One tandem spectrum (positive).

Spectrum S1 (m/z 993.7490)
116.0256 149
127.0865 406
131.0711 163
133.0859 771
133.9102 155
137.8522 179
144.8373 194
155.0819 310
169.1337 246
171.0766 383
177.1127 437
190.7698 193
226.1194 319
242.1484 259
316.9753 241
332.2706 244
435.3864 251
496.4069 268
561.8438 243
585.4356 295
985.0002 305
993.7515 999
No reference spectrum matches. No confident formula. By mass alone: 171.0766 C7H11N2O3+, 169.1337 C9H17N2O+, 155.0819 C7H11N2O2+, 127.0865 C6H11N2O+. It comes off at 1.6 min. Energy setting: 35.

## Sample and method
Organism: Homo sapiens
Acquired on: Obitrap ID-X Tribrid
Study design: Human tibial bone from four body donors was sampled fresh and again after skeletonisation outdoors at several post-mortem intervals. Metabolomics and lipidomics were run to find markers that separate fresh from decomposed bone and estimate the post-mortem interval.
This injection: method: reversed-phase C18, positive ESI, lipidomics; material: tibial bone; clinical group: deceased body donor; decomposition stage: Fresh; time: 2-10 days (fresh, pre-placement)
Study: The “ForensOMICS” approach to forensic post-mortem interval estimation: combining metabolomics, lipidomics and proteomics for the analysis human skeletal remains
